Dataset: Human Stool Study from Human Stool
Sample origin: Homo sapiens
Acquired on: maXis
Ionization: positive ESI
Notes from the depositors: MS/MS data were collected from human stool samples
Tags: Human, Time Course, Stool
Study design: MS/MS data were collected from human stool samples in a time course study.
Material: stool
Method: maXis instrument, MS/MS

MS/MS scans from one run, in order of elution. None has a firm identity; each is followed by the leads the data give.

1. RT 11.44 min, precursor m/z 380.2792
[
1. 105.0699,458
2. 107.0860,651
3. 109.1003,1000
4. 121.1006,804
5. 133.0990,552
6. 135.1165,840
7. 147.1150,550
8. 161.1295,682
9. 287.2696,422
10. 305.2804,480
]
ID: Best ion formula, uncertain: C22H38NO4+.

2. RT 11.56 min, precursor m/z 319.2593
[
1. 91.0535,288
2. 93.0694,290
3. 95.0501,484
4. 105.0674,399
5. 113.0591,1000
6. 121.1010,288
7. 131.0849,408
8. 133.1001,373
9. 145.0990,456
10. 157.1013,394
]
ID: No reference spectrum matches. Tentative formulas, best first: C16H35N2O4+ 0.22.

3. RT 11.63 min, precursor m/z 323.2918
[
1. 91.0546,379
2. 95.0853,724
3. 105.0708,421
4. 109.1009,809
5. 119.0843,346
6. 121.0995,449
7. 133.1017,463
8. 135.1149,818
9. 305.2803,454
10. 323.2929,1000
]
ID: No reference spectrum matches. No confident formula. Losses from the precursor: H2O to 305.2803.

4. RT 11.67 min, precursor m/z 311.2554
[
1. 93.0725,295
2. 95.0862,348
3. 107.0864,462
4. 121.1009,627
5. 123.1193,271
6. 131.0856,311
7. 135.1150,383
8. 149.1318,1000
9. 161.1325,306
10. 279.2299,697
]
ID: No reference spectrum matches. Tentative formulas, best first: C19H35O3+ 0.71. If C19H35O3+: fragment formulas: 279.2299 C18H31O2+, 161.1325 C12H17+, 149.1318 C11H17+, 131.0856 C10H11+, 121.1009 C9H13+, 107.0864 C8H11+, 95.0862 C7H11+. Losses from the precursor: CH4O to 279.2299.

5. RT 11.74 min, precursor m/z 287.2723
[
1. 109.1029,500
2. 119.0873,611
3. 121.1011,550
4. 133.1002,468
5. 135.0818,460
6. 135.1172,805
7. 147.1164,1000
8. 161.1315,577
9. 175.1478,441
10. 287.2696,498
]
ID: Best ion formula, uncertain: C21H35+. A better scan would help confirm this.
Peak formulas, by exact mass: 175.1478 C13H19+ | 161.1315 C12H17+ | 147.1164 C11H15+ | 135.1172 C10H15+ | 133.1002 C10H13+ | 121.1011 C9H13+ | 119.0873 C9H11+ | 109.1029 C8H13+

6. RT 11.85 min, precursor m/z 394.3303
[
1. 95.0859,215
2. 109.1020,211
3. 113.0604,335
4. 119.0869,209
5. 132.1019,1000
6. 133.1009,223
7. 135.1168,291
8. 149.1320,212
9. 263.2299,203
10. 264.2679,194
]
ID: Best ion formula, uncertain: C24H44NO3+.
Peak formulas, by exact mass: 264.2679 C18H34N+ | 149.1320 C11H17+ | 135.1168 C10H15+ | 133.1009 C10H13+ | 132.1019 C6H14NO2+ | 119.0869 C9H11+ | 113.0604 C6H9O2+ | 109.1020 C8H13+ | 95.0859 C7H11+

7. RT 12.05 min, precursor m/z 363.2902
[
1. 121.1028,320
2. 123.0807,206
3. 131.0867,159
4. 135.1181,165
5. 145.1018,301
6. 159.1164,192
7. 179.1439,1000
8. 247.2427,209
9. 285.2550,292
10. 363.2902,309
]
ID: Composition C23H39O3+; not identified further. A better scan would help confirm this.
Peak formulas, by exact mass: 363.2902 C23H39O3+ (precursor) | 247.2427 C18H31+ | 179.1439 C12H19O+ | 159.1164 C12H15+ | 145.1018 C11H13+ | 135.1181 C10H15+ | 131.0867 C10H11+ | 123.0807 C8H11O+ | 121.1028 C9H13+

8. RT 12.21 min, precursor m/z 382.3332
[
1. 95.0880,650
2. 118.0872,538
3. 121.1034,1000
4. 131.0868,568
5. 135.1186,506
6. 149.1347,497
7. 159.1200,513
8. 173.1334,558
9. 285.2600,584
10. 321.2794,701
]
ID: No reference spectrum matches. No confident formula. By mass alone: 149.1347 C11H17+, 135.1186 C10H15+, 121.1034 C9H13+, 118.0872 C5H12NO2+.

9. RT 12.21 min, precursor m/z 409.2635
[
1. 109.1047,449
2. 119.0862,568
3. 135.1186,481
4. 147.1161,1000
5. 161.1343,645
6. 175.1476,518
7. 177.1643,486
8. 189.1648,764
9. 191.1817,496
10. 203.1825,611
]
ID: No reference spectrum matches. No confident formula. By mass alone: 135.1186 C10H15+.

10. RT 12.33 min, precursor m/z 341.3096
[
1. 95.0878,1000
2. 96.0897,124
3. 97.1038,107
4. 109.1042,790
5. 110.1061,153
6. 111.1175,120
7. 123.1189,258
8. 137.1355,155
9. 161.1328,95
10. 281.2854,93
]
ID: Composition C21H41O3+; not identified further. A better scan would help confirm this. Much of the strong signal is not assigned to this ion.

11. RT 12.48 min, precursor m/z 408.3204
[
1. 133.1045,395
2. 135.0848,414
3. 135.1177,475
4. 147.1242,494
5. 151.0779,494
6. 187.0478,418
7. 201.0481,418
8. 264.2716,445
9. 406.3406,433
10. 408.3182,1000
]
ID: Best ion formula, uncertain: C25H43O4+. The selected precursor is its M+1 isotope peak.

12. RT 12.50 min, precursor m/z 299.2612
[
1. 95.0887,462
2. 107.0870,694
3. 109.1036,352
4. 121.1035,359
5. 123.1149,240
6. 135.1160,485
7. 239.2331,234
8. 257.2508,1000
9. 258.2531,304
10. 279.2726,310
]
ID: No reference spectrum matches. Tentative formulas, best first: C18H35O3+ 0.25. Losses from the precursor: C2H2O to 257.2508.

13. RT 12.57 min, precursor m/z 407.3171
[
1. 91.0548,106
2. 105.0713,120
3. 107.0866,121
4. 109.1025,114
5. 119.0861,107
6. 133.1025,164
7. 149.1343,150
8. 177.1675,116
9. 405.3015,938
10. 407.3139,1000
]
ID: Best ion formula, uncertain: C25H43O4+.

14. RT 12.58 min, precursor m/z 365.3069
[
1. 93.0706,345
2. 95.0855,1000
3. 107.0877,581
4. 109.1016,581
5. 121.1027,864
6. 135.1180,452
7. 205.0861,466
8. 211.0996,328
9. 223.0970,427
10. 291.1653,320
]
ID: Best ion formula, uncertain: C23H41O3+.
Peak formulas, by exact mass: 135.1180 C10H15+ | 121.1027 C9H13+ | 109.1016 C8H13+ | 107.0877 C8H11+ | 95.0855 C7H11+ | 93.0706 C7H9+

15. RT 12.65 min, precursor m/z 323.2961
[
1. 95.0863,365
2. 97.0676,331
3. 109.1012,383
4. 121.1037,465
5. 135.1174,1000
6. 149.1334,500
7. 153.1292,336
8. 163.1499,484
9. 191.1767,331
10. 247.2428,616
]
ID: Best ion formula, uncertain: C21H39O2+.
Peak formulas, by exact mass: 247.2428 C18H31+ loss of C3H8O2 | 163.1499 C12H19+ | 153.1292 C10H17O+ | 149.1334 C11H17+ | 135.1174 C10H15+ | 109.1012 C8H13+ | 95.0863 C7H11+

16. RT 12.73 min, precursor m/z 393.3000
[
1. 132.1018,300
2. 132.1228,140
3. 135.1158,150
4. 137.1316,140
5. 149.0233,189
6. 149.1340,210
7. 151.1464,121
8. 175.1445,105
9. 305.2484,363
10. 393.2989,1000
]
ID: Best ion formula, uncertain: C24H41O4+. A better scan would help confirm this.

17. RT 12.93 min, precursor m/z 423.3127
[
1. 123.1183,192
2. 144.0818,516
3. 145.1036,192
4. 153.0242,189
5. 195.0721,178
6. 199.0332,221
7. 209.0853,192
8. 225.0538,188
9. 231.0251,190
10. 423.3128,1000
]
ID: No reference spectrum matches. No confident formula. By mass alone: 123.1183 C9H15+.

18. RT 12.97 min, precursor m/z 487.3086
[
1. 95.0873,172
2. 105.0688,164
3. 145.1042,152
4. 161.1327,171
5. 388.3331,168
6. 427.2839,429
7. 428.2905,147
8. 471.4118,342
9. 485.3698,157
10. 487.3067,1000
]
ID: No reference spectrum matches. No confident formula. Losses from the precursor: C2H4O2 to 427.2839. By mass alone: 95.0873 C7H11+.

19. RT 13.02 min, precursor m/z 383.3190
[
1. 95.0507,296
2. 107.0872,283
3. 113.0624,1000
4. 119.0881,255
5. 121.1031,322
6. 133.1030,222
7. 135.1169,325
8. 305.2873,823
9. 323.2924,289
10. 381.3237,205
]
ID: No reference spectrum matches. No confident formula. By mass alone: 121.1031 C9H13+, 107.0872 C8H11+.

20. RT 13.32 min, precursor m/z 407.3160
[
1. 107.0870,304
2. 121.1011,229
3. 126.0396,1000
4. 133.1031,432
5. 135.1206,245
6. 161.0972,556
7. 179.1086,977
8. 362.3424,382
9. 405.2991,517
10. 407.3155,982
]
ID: Best ion formula, uncertain: C25H43O4+.

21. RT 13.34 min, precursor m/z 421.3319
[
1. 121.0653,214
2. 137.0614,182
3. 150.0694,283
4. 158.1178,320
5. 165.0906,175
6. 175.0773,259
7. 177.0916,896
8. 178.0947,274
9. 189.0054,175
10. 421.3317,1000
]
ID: Best ion formula, uncertain: C26H45O4+.

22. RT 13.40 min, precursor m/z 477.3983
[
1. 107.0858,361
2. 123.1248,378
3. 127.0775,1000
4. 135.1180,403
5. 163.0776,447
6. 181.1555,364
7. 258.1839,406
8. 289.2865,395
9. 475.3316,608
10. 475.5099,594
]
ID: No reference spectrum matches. No confident formula. By mass alone: 135.1180 C10H15+, 127.0775 C7H11O2+.

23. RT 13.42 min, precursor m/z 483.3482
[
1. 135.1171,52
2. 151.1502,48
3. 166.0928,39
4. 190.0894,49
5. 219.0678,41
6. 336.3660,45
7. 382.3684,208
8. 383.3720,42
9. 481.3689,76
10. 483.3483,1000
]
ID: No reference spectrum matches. No confident formula. By mass alone: 151.1502 C11H19+.

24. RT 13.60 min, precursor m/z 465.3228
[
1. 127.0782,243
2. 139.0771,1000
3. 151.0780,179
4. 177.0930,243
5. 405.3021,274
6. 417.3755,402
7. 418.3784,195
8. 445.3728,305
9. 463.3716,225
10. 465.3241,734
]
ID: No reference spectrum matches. No confident formula. Losses from the precursor: C2H4O2 to 405.3021.

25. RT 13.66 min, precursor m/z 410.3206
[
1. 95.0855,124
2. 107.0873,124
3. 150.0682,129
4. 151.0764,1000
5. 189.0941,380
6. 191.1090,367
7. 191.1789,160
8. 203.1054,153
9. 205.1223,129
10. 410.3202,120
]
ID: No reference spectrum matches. No confident formula. By mass alone: 107.0873 C8H11+.

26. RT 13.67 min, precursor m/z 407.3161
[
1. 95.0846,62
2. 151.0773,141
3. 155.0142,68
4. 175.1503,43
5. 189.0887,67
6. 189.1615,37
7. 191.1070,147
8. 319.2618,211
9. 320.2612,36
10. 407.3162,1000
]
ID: Best ion formula, uncertain: C25H43O4+.

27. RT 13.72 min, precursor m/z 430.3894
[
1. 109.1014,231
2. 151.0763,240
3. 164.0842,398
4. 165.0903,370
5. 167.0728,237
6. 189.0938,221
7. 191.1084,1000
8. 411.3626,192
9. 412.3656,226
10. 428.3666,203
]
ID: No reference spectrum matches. Tentative formulas, best first: C25H52NO4+ 0.69. If C25H52NO4+: main product ions: 165.0903 C10H13O2+, 151.0763 C9H11O2+, 109.1014 C8H13+.

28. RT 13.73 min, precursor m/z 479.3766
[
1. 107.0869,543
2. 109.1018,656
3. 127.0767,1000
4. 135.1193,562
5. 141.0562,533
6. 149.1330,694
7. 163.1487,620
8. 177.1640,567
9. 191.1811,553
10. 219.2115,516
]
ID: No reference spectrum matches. No confident formula. By mass alone: 107.0869 C8H11+.

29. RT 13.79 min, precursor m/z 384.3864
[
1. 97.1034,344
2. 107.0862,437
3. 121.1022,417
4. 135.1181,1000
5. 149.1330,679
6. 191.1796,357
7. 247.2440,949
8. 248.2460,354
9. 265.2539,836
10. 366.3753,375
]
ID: Best ion formula, uncertain: C24H50NO2+.
Peak formulas, by exact mass: 366.3753 C24H48NO+ loss of H2O | 191.1796 C14H23+ | 149.1330 C11H17+ | 135.1181 C10H15+ | 121.1022 C9H13+ | 107.0862 C8H11+ | 97.1034 C7H13+

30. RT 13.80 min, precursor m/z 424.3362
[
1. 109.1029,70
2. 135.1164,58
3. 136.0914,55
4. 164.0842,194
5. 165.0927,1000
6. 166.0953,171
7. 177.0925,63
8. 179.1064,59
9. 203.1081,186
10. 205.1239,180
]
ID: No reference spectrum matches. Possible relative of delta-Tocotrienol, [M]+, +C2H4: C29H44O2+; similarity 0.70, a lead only. No confident formula. By mass alone: 109.1029 C8H13+.

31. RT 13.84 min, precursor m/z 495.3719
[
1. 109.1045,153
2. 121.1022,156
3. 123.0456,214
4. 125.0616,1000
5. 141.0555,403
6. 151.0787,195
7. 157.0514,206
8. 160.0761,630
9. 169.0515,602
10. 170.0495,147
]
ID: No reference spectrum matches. No confident formula. By mass alone: 121.1022 C9H13+.

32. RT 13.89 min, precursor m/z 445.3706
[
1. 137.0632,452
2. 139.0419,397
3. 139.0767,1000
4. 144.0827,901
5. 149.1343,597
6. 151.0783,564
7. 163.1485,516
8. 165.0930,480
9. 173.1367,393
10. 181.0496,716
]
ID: Best ion formula, uncertain: C29H49O3+.

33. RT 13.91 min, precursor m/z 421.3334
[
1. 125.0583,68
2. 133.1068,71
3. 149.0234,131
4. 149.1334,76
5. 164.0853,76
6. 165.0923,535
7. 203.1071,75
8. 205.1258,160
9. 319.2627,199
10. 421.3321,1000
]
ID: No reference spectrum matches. Tentative formulas, best first: C26H45O4+ 0.67. If C26H45O4+: fragments: 319.2627 C21H35O2+, 203.1071 C13H15O2+, 165.0923 C10H13O2+, 149.1334 C11H17+, 149.0234 C8H5O3+, 125.0583 C7H9O2+.

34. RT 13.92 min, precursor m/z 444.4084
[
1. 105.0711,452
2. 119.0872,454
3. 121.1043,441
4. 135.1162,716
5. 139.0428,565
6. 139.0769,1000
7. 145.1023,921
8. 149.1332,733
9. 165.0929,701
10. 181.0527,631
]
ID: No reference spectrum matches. Tentative formulas, best first: C26H54NO4+ 0.44.
